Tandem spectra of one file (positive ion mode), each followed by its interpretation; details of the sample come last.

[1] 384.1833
strong (>30%): 114.055 [C5H8NO2+] 160.060 [C6H10NO4+] 331.205
medium (5-30%): 67.054 [C5H7+] 70.065 [C4H8N+] 88.039 [C3H6NO2+] 97.011 [C5H5S+] 109.101 [C8H13+] 116.071 [C5H10NO2+] 131.086 [C10H11+] 135.080 [C9H11O+] 142.050 [C6H8NO3+] 147.117 [C11H15+] 158.045 [C6H8NO4+] 181.031 [C9H9O2S+] 223.148 [C17H19+] 259.170 [C17H23O2+] 286.188 306.152 [C17H24NO2S+] 320.168 [C18H26NO2S+] 349.216 366.175
Assignment: Tentative composition C19H30NO5S+. (p = 0.55). RT 12.5 min.
Possible structures for C19H29NO5S [M+H]+ (probability): CC12CCC3C(C(O)C=C4CC(OS(N)(=O)=O)CCC43C)C1CCC2=O, p=7%; CC1=CC(=O)OC2CC(CCCCCCC1)OC(O)(C1CSC(=O)N1)C2, p=5%; something else, p=88%

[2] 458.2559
strong (>30%): 122.027 [C3H8NO2S+] 165.091 [C10H13O2+] 295.206 [C21H27O+] 301.216 [C20H29O2+] 422.235 [C23H36NO4S+] 440.247 [C23H38NO5S+] 458.251
medium (5-30%): 69.070 [C5H9+] 81.070 [C6H9+] 93.070 [C7H9+] 95.086 [C7H11+] 105.070 [C8H9+] 107.085 [C8H11+] 109.101 [C8H13+] 119.085 [C9H11+] 121.101 [C9H13+] 132.012 [C4H6NO2S+] 135.117 [C10H15+] 149.096 [C10H13O+] 207.102 [C12H15O3+] 219.138 [C14H19O2+] 319.228 [C20H31O3+]
Assignment: Tentative composition C23H40NO6S+. (p = 0.54). RT 12.4 min.

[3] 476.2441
strong (>30%): 126.022 [C2H8NO3S+] 209.132 333.221 [C19H34NaOS+] 351.231 [C19H36NaO2S+] 476.246 [C24H39NNaO5S+ (precursor)]
medium (5-30%): 147.080 [C10H11O+] 173.096 [C12H13O+] 197.133 208.064 [C7H14NO4S+] 227.143 [C16H19O+] 315.211 [C19H32NaS+] 458.235
weak (<5%): 119.085 [C9H11+] 155.086 199.148 [C15H19+] 215.143 223.148 275.179 293.190 [C21H25O+]
Assignment: C24H39NNaO5S+; most likely C24H39NO5S as [M+Na]+. No structure assigned. Likely class: Steroids and steroid derivatives. Another ion of the same compound would help confirm this. (p = 0.87). RT 12.3 min.

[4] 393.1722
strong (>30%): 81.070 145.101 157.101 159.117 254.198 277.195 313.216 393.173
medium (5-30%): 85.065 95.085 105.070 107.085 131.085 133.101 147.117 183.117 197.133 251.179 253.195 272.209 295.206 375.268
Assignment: Losses from the precursor: SO3 to 313.216. Low-mass fragments fit 159.117 C12H15+, 157.101 C12H13+, 147.117 C11H15+, 145.101 C11H13+, 133.101 C10H13+, 131.085 C10H11+, 107.085 C8H11+, 105.070 C8H9+, 95.085 C7H11+, 85.065 C5H9O+, 81.070 C6H9+. RT 12.4 min.

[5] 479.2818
strong (>30%): 479.282 [C27H43O5S+ (precursor)]
medium (5-30%): 81.070 [C6H9+] 99.080 [C6H11O+] 109.101 [C8H13+] 127.112 [C8H15O+] 133.101 [C10H13+] 145.101 [C11H13+] 253.195 [C19H25+] 255.210 [C19H27+] 283.242 [C21H31+] 351.162 [C19H27O4S+] 381.315 [C27H41O+] 399.325 [C27H43O2+]
weak (<5%): 69.070 [C5H9+] 95.085 [C7H11+] 113.096 [C7H13O+] 121.101 [C9H13+] 147.117 [C11H15+] 157.101 [C12H13+] 159.117 [C12H15+] 307.242 [C23H31+] 363.304
Assignment: Tentative composition C27H43O5S+. (p = 0.56). RT 12.4 min.

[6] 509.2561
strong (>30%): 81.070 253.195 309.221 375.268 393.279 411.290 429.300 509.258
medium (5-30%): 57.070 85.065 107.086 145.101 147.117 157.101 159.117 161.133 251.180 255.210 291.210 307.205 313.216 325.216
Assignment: Losses from the precursor: SO3 to 429.300. Low-mass fragments fit 161.133 C12H17+, 159.117 C12H15+, 157.101 C12H13+, 147.117 C11H15+, 145.101 C11H13+, 107.086 C8H11+, 85.065 C5H9O+, 81.070 C6H9+, 57.070 C4H9+. RT 12.4 min.

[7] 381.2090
strong (>30%): 283.242 [C21H31+] 381.208 [C21H33O4S+ (precursor)]
medium (5-30%): 81.070 [C6H9+] 89.107 95.086 [C7H11+] 107.086 [C8H11+] 109.101 [C8H13+] 121.101 [C9H13+] 133.101 [C10H13+] 135.117 [C10H15+] 147.117 [C11H15+] 149.132 [C11H17+] 159.117 [C12H15+] 173.133 [C13H17+] 175.148 [C13H19+] 187.148 [C14H19+] 189.164 [C14H21+] 201.164 [C15H21+] 213.164 [C16H21+] 255.210 [C19H27+] 283.173 [C16H27O2S+] 363.301
Assignment: Tentative composition C21H33O4S+. Likely class: Steroids and steroid derivatives. (p = 0.74). RT 12.4 min.

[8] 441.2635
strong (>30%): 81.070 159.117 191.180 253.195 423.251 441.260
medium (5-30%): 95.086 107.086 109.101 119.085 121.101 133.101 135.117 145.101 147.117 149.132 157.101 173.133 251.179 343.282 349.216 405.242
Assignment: Losses from the precursor: 2 H2O to 405.242. Low-mass fragments fit 173.133 C13H17+, 159.117 C12H15+, 157.101 C12H13+, 149.132 C11H17+, 147.117 C11H15+, 145.101 C11H13+, 135.117 C10H15+, 133.101 C10H13+, 121.101 C9H13+, 119.085 C9H11+, 109.101 C8H13+, 107.086 C8H11+, 95.086 C7H11+, 81.070 C6H9+. RT 12.4 min.

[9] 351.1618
strong (>30%): 157.101 [C12H13+] 253.195 [C19H25+] 351.162 [C19H27O4S+ (precursor)]
medium (5-30%): 95.086 [C7H11+] 107.086 [C8H11+] 109.101 [C8H13+] 121.101 [C9H13+] 123.117 [C9H15+] 131.086 [C10H11+] 133.101 [C10H13+] 143.086 [C11H11+] 145.101 [C11H13+] 147.117 [C11H15+] 159.117 [C12H15+] 171.117 [C13H15+] 183.117 [C14H15+] 197.133 [C15H17+] 209.132 [C16H17+]
weak (<5%): 81.070 [C6H9+] 155.086 [C12H11+] 237.164 [C18H21+] 271.206 [C19H27O+]
Assignment: Tentative composition C19H27O4S+. (p = 0.54). RT 12.5 min.

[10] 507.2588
strong (>30%): 295.206 [C21H27O+] 313.216 [C21H29O2+] 331.227 [C21H31O3+]
medium (5-30%): 81.070 [C6H9+] 85.065 [C5H9O+] 95.085 [C7H11+] 107.085 [C8H11+] 109.101 [C8H13+] 119.086 [C9H11+] 121.101 [C9H13+] 127.112 [C8H15O+] 133.101 [C10H13+] 145.101 [C11H13+] 147.117 [C11H15+] 159.117 [C12H15+] 229.159 [C16H21O+] 253.195 [C19H25+] 255.175 [C18H23O+] 269.189 [C19H25O+] 271.206 [C19H27O+] 391.261 409.273
Assignment: C27H39O9+; most likely C27H38O9 as [M+H]+. No structure assigned. Likely class: Steroids and steroid derivatives. (p = 0.83). RT 12.5 min.
Possible structures for C27H38O9 [M+H]+ (probability): 11-Hydroxyprogesterone 11-glucuronide, CC(=O)C1CCC2C3CCC4=CC(=O)CCC4(C)C3C(OC3OC(C(=O)O)C(O)C(O)C3O)CC12C, p=45%; something else, p=55%

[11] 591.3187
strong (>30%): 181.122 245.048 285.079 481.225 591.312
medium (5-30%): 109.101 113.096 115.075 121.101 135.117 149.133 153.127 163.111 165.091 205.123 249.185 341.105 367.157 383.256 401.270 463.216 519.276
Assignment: Low-mass fragments fit 163.111 C11H15O+, 153.127 C10H17O+, 149.133 C11H17+, 135.117 C10H15+, 121.101 C9H13+, 115.075 C6H11O2+, 113.096 C7H13O+, 109.101 C8H13+. RT 12.4 min.

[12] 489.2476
strong (>30%): 271.205 [C19H27O+] 295.205 [C21H27O+] 313.216 [C21H29O2+]
medium (5-30%): 85.065 [C5H9O+] 109.101 [C8H13+] 147.117 [C11H15+] 211.148 [C16H19+] 225.164 [C17H21+] 229.159 [C16H21O+] 243.174 [C17H23O+] 253.195 [C19H25+] 267.175 [C19H23O+] 269.189 [C19H25O+] 331.226 [C21H31O3+]
weak (<5%): 111.080 [C7H11O+] 121.101 [C9H13+] 133.101 [C10H13+] 135.117 [C10H15+] 145.101 [C11H13+] 185.132 [C14H17+] 255.174 [C18H23O+] 489.241
Assignment: Tentative composition C27H37O8+. Likely class: Steroids and steroid derivatives. (p = 0.76). RT 12.5 min.

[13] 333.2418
strong (>30%): 333.243 [C21H33O3+ (precursor)]
medium (5-30%): 97.065 [C6H9O+] 109.065 [C7H9O+] 209.133 279.211 [C21H27+] 297.221 [C21H29O+] 315.232 [C21H31O2+]
weak (<5%): 81.070 [C6H9+] 85.065 [C5H9O+] 95.086 [C7H11+] 107.086 [C8H11+] 109.101 [C8H13+] 133.101 [C10H13+] 145.101 [C11H13+] 147.117 [C11H15+] 159.117 [C12H15+] 173.132 [C13H17+] 185.133 [C14H17+] 203.143 [C14H19O+] 223.149 245.191 255.211 [C19H27+]
Assignment: Tentatively Alfaxalone, CC(=O)C1CCC2C3CCC4CC(O)CCC4(C)C3C(=O)CC12C or a related isomer (C21H32O3, [M+H]+). Likely class: Steroids and steroid derivatives. (p = 0.67). RT 12.4 min.
Possible structures for C21H32O3 [M+H]+ (probability): Alfaxalone, CC(=O)C1CCC2C3CCC4CC(O)CCC4(C)C3C(=O)CC12C, p=28%; CC(=O)C1CCC2C3CCC4CC(O)CCC4(C)C3C3OC3C12C, p=7%; CC(=O)C1CCC2C3CCC4CC(O)CCC4(C)C34OC4CC12C, p=5%; CC1OC2C(=O)C3C(CCC4CC(O)CCC43C)C3CCC1C23C, p=5%; CC(=O)C1CCC2C3CCC4CCC(O)CC4(C)C3C(=O)CC12C, p=5%; something else, p=50%

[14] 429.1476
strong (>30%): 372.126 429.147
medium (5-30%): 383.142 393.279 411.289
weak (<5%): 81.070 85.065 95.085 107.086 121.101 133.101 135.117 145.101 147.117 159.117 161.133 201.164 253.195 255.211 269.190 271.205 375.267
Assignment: Losses from the precursor: CH2O2 to 383.142. Tentative formulas, best first: C22H25N2O5S+ (score 0.74, explains 73%). Top candidate: [M+H]+ of C22H24N2O5S. Assuming C22H25N2O5S+: peaks explained: 383.142 C21H23N2O3S+, 372.126 C20H22NO4S+, 269.190 C19H25O+, 253.195 C19H25+, 159.117 C12H15+, 145.101 C11H13+, 133.101 C10H13+, 121.101 C9H13+, 107.086 C8H11+, 95.085 C7H11+, 81.070 C6H9+. RT 12.6 min.

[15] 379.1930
strong (>30%): 281.226 [C21H29+]
medium (5-30%): 147.117 [C11H15+] 159.117 [C12H15+] 171.117 [C13H15+] 173.133 [C13H17+] 199.148 [C15H19+] 379.194 [C21H31O4S+ (precursor)]
weak (<5%): 157.101 [C12H13+] 161.133 185.133 253.195
Assignment: Tentative composition C21H31O4S+. (p = 0.70). RT 12.6 min.

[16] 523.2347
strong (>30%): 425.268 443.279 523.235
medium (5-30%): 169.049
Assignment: Losses from the precursor: SO3 to 443.279. Tentative formulas, best first: C27H39O8S+ (score 0.64, explains 92%); C27H41O6P2+ (score 0.09, explains 92%). Assuming C27H39O8S+: fragments: 443.279 C27H39O5+, 425.268 C27H37O4+, 169.049 C8H9O4+. RT 12.4 min.

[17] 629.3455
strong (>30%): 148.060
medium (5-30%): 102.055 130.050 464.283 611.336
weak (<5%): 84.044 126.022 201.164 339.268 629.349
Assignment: Losses from the precursor: H2O to 611.336. Low-mass fragments fit 148.060 C5H10NO4+, 130.050 C5H8NO3+, 102.055 C4H8NO2+. Tentative formulas, best first: C31H53N2O9S+ (score 0.17, explains 97%). RT 12.5 min.

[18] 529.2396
strong (>30%): 353.208 [C21H30NaO3+] 529.240 [C27H38NaO9+ (precursor)]
medium (5-30%): 199.021 [C6H8NaO6+]
Assignment: C27H38NaO9+; most likely C27H38O9 as [M+Na]+. No structure assigned. (p = 0.71). RT 12.5 min.

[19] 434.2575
strong (>30%): 122.027 [C3H8NO2S+] 258.152 [C13H24NO2S+] 330.173 [C16H28NO4S+] 398.236 [C21H36NO4S+] 416.245 [C21H38NO5S+]
medium (5-30%): 69.070 [C5H9+] 81.070 [C6H9+] 85.101 [C6H13+] 95.086 [C7H11+] 109.101 [C8H13+] 111.027 [C6H7S+] 121.101 [C9H13+] 267.173 277.216 [C18H29O2+] 284.168 [C15H26NO2S+] 295.169 295.202 309.188 [C18H29O2S+] 312.162 327.177 417.207 434.260 [C21H40NO6S+ (precursor)]
Assignment: Tentative composition C21H40NO6S+. A better scan would help confirm this. (p = 0.56). RT 12.5 min.

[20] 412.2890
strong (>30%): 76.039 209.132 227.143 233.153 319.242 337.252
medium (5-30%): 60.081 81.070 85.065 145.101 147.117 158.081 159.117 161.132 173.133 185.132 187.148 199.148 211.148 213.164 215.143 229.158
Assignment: Low-mass fragments fit 173.133 C13H17+, 161.132 C12H17+, 159.117 C12H15+, 158.081 C7H12NO3+, 147.117 C11H15+, 145.101 C11H13+, 85.065 C5H9O+, 81.070 C6H9+, 76.039 C2H6NO2+, 60.081 C3H10N+. RT 12.3 min.

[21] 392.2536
strong (>30%): 86.096 [C5H12N+] 120.081 [C8H10N+] 233.165 [C14H21N2O+] 253.195 [C19H25+] 261.160 [C15H21N2O2+]
medium (5-30%): 132.102 [C6H14NO2+] 157.101 [C12H13+] 159.117 [C12H15+] 245.186 [C12H25N2O3+] 271.205 [C19H27O+]
weak (<5%): 171.117 197.132
Assignment: Tentatively Phe-Leu-Ile, CCC(C)C(NC(=O)C(CC(C)C)NC(=O)C(N)Cc1ccccc1)C(=O)O or a related isomer (C21H33N3O4, [M+H]+). Likely class: Polypeptides. (p = 0.52). RT 12.4 min.

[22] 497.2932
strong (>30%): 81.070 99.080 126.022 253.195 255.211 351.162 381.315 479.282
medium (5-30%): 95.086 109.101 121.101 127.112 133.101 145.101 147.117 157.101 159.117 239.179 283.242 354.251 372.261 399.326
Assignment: Losses from the precursor: H2O to 479.282. Low-mass fragments fit 159.117 C12H15+, 157.101 C12H13+, 147.117 C11H15+, 145.101 C11H13+, 133.101 C10H13+, 127.112 C8H15O+, 121.101 C9H13+, 109.101 C8H13+, 99.080 C6H11O+, 95.086 C7H11+, 81.070 C6H9+. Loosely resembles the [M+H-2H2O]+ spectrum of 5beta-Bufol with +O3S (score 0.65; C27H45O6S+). RT 12.6 min.

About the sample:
Sample origin: Homo sapiens
Sample: material: meconium; method: LC-MS/MS positive, data-dependent MS2 setting IE0
Study: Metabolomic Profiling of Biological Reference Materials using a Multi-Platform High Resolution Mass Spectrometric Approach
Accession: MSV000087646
